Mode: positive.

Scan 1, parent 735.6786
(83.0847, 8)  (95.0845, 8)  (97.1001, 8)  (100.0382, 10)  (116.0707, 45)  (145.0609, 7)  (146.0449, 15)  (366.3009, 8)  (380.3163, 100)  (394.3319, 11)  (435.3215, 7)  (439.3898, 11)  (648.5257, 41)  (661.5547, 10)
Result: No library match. No formula scored well. Small ions: 145.0609 C5H9N2O3+, 116.0707 C5H10NO2+. tR 695 s.

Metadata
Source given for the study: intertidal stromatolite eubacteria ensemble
Acquired on: Q Exactive
Preparation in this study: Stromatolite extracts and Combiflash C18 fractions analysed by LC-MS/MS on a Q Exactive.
Sample metadata: material: stromatolite; flag: 7; setting: intertidal pool
Dataset: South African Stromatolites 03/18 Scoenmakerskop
